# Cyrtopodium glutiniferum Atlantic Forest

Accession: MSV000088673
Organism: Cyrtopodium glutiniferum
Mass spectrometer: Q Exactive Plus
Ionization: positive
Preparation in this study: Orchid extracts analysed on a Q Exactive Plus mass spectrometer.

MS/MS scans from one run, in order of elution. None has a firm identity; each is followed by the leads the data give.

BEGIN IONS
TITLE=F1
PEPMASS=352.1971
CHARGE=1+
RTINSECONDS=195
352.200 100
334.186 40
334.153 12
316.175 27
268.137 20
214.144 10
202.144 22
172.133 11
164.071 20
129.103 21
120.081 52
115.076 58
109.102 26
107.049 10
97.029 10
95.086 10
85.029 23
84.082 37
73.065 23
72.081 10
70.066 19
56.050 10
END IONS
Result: Precursor loses C6H12O6 to 172.133. Low-mass fragments fit 129.103 C6H13N2O+, 120.081 C8H10N+, 115.076 C6H11O2+, 109.102 C8H13+, 107.049 C7H7O+, 97.029 C5H5O2+, 95.086 C7H11+, 85.029 C4H5O2+, 84.082 C5H10N+, 73.065 C4H9O+, 72.081 C4H10N+. Commonly read as 120.081 (phenylalanine immonium), 84.082 (lysine or pipecolate immonium), though other structures fit. Formula: undetermined. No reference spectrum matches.

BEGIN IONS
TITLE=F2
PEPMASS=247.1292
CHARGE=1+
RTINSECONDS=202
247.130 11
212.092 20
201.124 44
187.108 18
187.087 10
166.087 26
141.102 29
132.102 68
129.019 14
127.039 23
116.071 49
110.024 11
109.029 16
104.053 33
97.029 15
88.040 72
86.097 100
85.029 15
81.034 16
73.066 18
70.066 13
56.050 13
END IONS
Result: Tentatively Asp-Ile, CCC(C)C(NC(=O)C(N)CC(=O)O)C(=O)O or a related isomer (C10H18N2O5, [M+H]+). Class: Carboxylic acids and derivatives. Confidence 0.60.
Assigned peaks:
56.050 C3H6N+
70.066 C4H8N+
73.066 C4H9O+
81.034 C5H5O+
85.029 C4H5O2+
86.097 C5H12N+
88.040 C3H6NO2+
97.029 C5H5O2+
109.029 C6H5O2+
110.024 C5H4NO2+
116.071 C5H10NO2+
127.039 C6H7O3+
129.019 C5H5O4+
132.102 C6H14NO2+
141.102 C7H13N2O+
166.087 C9H12NO2+ (loss of CH7NO3)
187.108 C8H15N2O3+ (loss of C2H4O2)
201.124 C9H17N2O3+ (loss of CH2O2)
212.092 C10H14NO4+ (loss of H2O + NH3)
247.130 C10H19N2O5+ (precursor)
Ranked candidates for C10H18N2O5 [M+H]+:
0.60 Asp-Ile, CCC(C)C(NC(=O)C(N)CC(=O)O)C(=O)O
0.11 aspartylleucine, CC(C)CC(NC(=O)C(N)CC(=O)O)C(=O)O
0.29 something else

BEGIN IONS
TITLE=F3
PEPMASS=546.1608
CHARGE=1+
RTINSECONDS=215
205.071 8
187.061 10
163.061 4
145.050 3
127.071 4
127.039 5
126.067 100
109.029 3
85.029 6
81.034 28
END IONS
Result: Low-mass fragments fit 126.067 C5H8N3O+, 85.029 C4H5O2+, 81.034 C5H5O+. Candidate ion formulas, none certain: C25H25N5NaO8+ (91% of fragment height). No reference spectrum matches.

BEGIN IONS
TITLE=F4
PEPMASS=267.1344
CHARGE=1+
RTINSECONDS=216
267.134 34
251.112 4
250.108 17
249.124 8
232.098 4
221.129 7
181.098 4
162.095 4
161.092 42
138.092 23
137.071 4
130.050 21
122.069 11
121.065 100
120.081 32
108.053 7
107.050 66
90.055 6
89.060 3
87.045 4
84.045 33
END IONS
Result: C13H19N2O4+; most likely C13H18N2O4 as [M+H]+. No structure assigned. Confidence 0.85.
Assigned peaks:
84.045 C4H6NO+
87.045 C4H7O2+
90.055 C3H8NO2+
107.050 C7H7O+
120.081 C8H10N+
121.065 C8H9O+
130.050 C5H8NO3+
138.092 C8H12NO+
161.092 C6H13N2O3+
181.098 C9H13N2O2+ (loss of C4H6O2)
221.129 C12H17N2O2+ (loss of CH2O2)
249.124 C13H17N2O3+ (loss of H2O)
267.134 C13H19N2O4+ (precursor)

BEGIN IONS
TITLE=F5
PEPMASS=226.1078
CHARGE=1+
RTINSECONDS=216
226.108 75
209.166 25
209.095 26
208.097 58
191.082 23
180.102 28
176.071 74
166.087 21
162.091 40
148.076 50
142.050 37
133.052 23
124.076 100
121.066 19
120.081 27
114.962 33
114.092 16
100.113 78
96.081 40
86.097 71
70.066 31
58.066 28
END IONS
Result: C11H16NO4+; most likely C11H15NO4 as [M+H]+. No structure assigned. Confidence 0.87.
Assigned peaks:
58.066 C3H8N+
70.066 C4H8N+
86.097 C5H12N+
96.081 C6H10N+
114.092 C6H12NO+
120.081 C8H10N+
121.066 C8H9O+
124.076 C7H10NO+
133.052 C8H7NO+•
142.050 C6H8NO3+ (loss of C5H8O)
148.076 C9H10NO+ (loss of C2H6O3)
162.091 C10H12NO+ (loss of CH2O2 + H2O)
166.087 C9H12NO2+ (loss of C2H4O2)
176.071 C10H10NO2+ (loss of CH6O2)
208.097 C11H14NO3+ (loss of H2O)
226.108 C11H16NO4+ (precursor)

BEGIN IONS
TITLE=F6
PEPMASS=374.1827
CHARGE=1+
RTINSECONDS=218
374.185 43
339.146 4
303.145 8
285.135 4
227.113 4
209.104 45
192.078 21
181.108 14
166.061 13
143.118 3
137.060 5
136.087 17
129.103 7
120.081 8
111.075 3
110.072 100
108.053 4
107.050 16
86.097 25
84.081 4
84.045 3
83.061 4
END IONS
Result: [M+H]+ of C18H23N5O4; probably CC(N)C(=O)NC(Cc1cnc[nH]1)C(=O)NC(Cc1ccccc1)C(=O)O or a near isomer. Confidence 0.72.
Assigned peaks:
84.081 C5H10N+
86.097 C5H12N+
107.050 C7H7O+
110.072 C5H8N3+
120.081 C8H10N+
129.103 C6H13N2O+
136.087 C7H10N3+
137.060 C8H9O2+
166.061 C7H8N3O2+
181.108 C8H13N4O+
192.078 C9H10N3O2+
209.104 C9H13N4O2+
374.185 C18H24N5O4+ (precursor)
Ranked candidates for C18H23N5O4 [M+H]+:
0.72 CC(N)C(=O)NC(Cc1cnc[nH]1)C(=O)NC(Cc1ccccc1)C(=O)O
0.28 something else

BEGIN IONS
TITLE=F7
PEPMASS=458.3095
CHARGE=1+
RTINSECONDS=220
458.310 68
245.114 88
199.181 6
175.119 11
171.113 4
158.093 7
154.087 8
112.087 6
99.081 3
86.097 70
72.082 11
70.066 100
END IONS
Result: Low-mass fragments fit 112.087 C5H10N3+, 86.097 C5H12N+, 72.082 C4H10N+, 70.066 C4H8N+. Commonly read as 86.097 (leucine or isoleucine immonium), 70.066 (proline immonium), though other structures fit. Formula: undetermined. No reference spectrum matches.

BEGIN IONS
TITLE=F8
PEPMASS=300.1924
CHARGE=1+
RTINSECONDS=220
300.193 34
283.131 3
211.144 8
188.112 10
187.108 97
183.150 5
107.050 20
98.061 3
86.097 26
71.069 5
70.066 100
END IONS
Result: C14H26N3O4+; most likely C14H25N3O4 as [M+H]+. No structure assigned. Confidence 0.98.
Assigned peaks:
70.066 C4H8N+
86.097 C5H12N+
107.050 C7H7O+
183.150 C10H19N2O+
187.108 C8H15N2O3+
211.144 C11H19N2O2+ (loss of C3H7NO2)
300.193 C14H26N3O4+ (precursor)
Ranked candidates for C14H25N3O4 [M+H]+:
0.16 Ile-Pro-Ala, CCC(C)C(N)C(=O)N1CCCC1C(=O)NC(C)C(=O)O
0.11 Leu-Pro-Ala, CC(C)CC(N)C(=O)N1CCCC1C(=O)NC(C)C(=O)O
0.73 something else

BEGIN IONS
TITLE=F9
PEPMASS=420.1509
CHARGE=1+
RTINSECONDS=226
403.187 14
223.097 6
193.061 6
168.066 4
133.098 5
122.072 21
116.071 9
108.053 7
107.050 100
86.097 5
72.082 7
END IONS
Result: C17H26NO11+; most likely C17H22O11 as [M+NH4]+. No structure assigned. A better scan would help confirm this. Confidence 0.90.
Assigned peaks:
107.050 C7H7O+
168.066 C8H10NO3+
223.097 C12H15O4+

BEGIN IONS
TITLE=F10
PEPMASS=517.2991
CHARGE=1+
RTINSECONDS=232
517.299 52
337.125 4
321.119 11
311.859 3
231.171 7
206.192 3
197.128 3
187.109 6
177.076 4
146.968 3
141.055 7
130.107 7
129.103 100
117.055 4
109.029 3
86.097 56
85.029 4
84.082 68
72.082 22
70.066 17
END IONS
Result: Low-mass fragments fit 129.103 C6H13N2O+, 86.097 C5H12N+, 84.082 C5H10N+, 70.066 C4H8N+. Commonly read as 86.097 (leucine or isoleucine immonium), 84.082 (lysine or pipecolate immonium), 70.066 (proline immonium), though other structures fit. Formula: undetermined. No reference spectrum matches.

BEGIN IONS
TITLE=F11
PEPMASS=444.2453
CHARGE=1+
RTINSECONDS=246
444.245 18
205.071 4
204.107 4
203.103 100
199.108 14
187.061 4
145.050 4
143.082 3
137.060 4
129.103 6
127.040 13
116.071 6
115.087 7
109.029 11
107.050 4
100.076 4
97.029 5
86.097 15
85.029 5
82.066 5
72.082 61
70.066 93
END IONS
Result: Low-mass fragments fit 129.103 C6H13N2O+, 127.040 C6H7O3+, 116.071 C5H10NO2+, 115.087 C5H11N2O+, 109.029 C6H5O2+, 97.029 C5H5O2+, 86.097 C5H12N+, 85.029 C4H5O2+, 72.082 C4H10N+. Commonly read as 86.097 (leucine or isoleucine immonium), though other structures fit. Formula: undetermined. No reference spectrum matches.

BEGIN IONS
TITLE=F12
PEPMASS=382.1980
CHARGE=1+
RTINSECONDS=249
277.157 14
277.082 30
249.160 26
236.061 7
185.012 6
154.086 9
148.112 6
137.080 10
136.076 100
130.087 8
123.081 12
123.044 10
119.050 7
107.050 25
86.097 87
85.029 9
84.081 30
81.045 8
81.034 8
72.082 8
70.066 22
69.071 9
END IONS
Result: Low-mass fragments fit 136.076 C8H10NO+, 130.087 C6H12NO2+, 123.081 C8H11O+, 123.044 C7H7O2+, 107.050 C7H7O+, 86.097 C5H12N+, 85.029 C4H5O2+, 84.081 C5H10N+, 81.045 C4H5N2+, 81.034 C5H5O+, 70.066 C4H8N+. Commonly read as 136.076 (tyrosine immonium), 86.097 (leucine or isoleucine immonium), 84.081 (lysine or pipecolate immonium), though other structures fit. Candidate ion formulas, none certain: C18H28N3O6+ (66% of fragment height). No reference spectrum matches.

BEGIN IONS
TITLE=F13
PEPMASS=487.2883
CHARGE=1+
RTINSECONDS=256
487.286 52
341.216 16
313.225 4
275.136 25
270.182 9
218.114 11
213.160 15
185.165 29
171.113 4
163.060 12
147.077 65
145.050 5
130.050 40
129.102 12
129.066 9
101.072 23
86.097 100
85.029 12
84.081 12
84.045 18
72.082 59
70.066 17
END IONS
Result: Low-mass fragments fit 147.077 C5H11N2O3+, 130.050 C5H8NO3+, 129.102 C6H13N2O+, 129.066 C5H9N2O2+, 101.072 C4H9N2O+, 86.097 C5H12N+, 85.029 C4H5O2+, 84.081 C5H10N+, 84.045 C4H6NO+, 72.082 C4H10N+. Commonly read as 86.097 (leucine or isoleucine immonium), 84.045 (glutamate or glutamine fragment), though other structures fit. Candidate ion formulas, none certain: C21H39N6O7+ (89% of fragment height). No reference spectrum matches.

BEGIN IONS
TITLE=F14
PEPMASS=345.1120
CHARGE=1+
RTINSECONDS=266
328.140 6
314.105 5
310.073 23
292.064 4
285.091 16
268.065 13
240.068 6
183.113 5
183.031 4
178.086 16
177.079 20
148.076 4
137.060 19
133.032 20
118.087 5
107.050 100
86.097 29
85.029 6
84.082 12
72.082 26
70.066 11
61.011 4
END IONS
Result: Precursor loses C2H4O2 to 285.091. Low-mass fragments fit 107.050 C7H7O+, 86.097 C5H12N+, 85.029 C4H5O2+, 84.082 C5H10N+, 70.066 C4H8N+. Commonly read as 86.097 (leucine or isoleucine immonium), though other structures fit. Candidate ion formulas, none certain: C14H21N2O6S+ (67% of fragment height). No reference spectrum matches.

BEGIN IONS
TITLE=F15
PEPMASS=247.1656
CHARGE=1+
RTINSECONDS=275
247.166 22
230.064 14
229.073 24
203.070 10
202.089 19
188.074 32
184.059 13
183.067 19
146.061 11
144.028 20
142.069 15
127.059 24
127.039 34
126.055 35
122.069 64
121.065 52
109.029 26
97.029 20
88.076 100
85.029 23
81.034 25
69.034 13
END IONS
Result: Low-mass fragments fit 97.029 C5H5O2+, 88.076 C4H10NO+, 85.029 C4H5O2+, 81.034 C5H5O+, 69.034 C4H5O+. Formula: undetermined. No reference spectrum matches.

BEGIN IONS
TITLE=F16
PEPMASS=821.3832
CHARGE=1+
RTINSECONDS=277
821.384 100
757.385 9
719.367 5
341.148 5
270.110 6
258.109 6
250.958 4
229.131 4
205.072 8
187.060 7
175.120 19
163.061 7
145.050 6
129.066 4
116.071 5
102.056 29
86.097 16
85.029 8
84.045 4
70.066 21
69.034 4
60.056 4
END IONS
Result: Low-mass fragments fit 163.061 C6H11O5+, 145.050 C6H9O4+, 129.066 C5H9N2O2+, 102.056 C4H8NO2+, 86.097 C5H12N+, 85.029 C4H5O2+, 84.045 C4H6NO+, 70.066 C4H8N+, 69.034 C4H5O+. Commonly read as 163.061 (hexose oxonium), 86.097 (leucine or isoleucine immonium), 70.066 (proline immonium), though other structures fit. Formula: undetermined. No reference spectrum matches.

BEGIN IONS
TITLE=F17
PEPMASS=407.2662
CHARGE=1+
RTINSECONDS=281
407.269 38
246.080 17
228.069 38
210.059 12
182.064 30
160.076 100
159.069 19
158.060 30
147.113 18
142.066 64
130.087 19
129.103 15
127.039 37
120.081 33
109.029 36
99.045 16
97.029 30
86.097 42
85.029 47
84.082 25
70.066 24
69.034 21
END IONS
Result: Low-mass fragments fit 160.076 C10H10NO+, 158.060 C10H8NO+, 142.066 C10H8N+, 130.087 C6H12NO2+, 129.103 C6H13N2O+, 127.039 C6H7O3+, 120.081 C8H10N+, 109.029 C6H5O2+, 99.045 C5H7O2+, 97.029 C5H5O2+, 86.097 C5H12N+, 85.029 C4H5O2+, 84.082 C5H10N+, 70.066 C4H8N+. Commonly read as 120.081 (phenylalanine immonium), 86.097 (leucine or isoleucine immonium), 84.082 (lysine or pipecolate immonium), though other structures fit. Candidate ion formulas, none certain: C21H35N4O4+ (78% of fragment height). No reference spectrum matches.

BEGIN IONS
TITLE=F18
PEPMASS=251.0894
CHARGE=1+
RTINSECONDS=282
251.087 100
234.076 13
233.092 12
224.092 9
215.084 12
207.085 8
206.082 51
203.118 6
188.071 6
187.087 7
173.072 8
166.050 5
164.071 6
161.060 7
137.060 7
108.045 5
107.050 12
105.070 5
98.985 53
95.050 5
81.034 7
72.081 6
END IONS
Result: Low-mass fragments fit 137.060 C8H9O2+, 108.045 C6H6NO+, 107.050 C7H7O+, 105.070 C8H9+, 95.050 C6H7O+, 81.034 C5H5O+, 72.081 C4H10N+. Formula: undetermined. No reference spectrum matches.

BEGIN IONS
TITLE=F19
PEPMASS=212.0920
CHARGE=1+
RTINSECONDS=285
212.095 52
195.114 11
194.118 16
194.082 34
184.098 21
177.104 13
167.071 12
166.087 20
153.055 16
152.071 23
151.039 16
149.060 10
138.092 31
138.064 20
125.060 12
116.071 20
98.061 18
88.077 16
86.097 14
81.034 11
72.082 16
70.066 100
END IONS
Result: Precursor loses H2O to 194.082, CO to 184.098, C2H4O2 to 152.071, C2H2O3 to 138.092. Low-mass fragments fit 153.055 C8H9O3+, 152.071 C8H10NO2+, 151.039 C8H7O3+, 138.092 C8H12NO+, 125.060 C7H9O2+, 116.071 C5H10NO2+, 98.061 C5H8NO+, 88.077 C4H10NO+, 86.097 C5H12N+, 81.034 C5H5O+, 72.082 C4H10N+. Formula: undetermined. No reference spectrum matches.

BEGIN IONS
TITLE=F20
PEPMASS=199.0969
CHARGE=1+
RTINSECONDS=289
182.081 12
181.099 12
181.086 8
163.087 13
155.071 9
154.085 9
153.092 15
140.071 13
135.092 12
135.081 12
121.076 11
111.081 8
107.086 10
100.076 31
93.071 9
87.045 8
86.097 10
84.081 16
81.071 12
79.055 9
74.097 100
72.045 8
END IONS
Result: Precursor loses CH2O2 to 153.092, CH2O2 + H2O to 135.081. Low-mass fragments fit 155.071 C8H11O3+, 140.071 C7H10NO2+, 135.092 C8H11N2+, 135.081 C9H11O+, 121.076 C7H9N2+, 111.081 C7H11O+, 107.086 C8H11+, 93.071 C7H9+, 87.045 C4H7O2+, 81.071 C6H9+, 79.055 C6H7+. Formula: undetermined. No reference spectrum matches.

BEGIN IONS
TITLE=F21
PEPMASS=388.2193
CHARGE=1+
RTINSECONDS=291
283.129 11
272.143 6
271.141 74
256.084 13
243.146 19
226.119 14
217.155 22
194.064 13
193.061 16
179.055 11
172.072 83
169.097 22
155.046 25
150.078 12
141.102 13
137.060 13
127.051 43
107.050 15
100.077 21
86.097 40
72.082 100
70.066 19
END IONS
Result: Low-mass fragments fit 172.072 C6H10N3O3+, 155.046 C6H7N2O3+, 127.051 C5H7N2O2+, 107.050 C7H7O+, 100.077 C5H10NO+, 86.097 C5H12N+, 72.082 C4H10N+. Commonly read as 86.097 (leucine or isoleucine immonium), though other structures fit. Formula: undetermined. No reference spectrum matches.

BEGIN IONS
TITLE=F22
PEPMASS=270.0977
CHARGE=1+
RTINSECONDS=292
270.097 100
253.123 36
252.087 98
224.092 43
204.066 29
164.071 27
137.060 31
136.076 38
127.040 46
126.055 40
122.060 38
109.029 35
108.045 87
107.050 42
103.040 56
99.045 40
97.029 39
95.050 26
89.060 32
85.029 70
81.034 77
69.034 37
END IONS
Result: The ion is C12H16NO6+. Confidence 0.99.
Assigned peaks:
69.034 C4H5O+
81.034 C5H5O+
85.029 C4H5O2+
89.060 C4H9O2+
95.050 C6H7O+
97.029 C5H5O2+
99.045 C5H7O2+
103.040 C4H7O3+
107.050 C7H7O+
108.045 C6H6NO+
109.029 C6H5O2+
122.060 C7H8NO+
126.055 C6H8NO2+
127.040 C6H7O3+
136.076 C8H10NO+
137.060 C8H9O2+
164.071 C9H10NO2+
204.066 C11H10NO3+ (loss of CH6O3)
224.092 C11H14NO4+ (loss of CH2O2)
270.097 C12H16NO6+ (precursor)
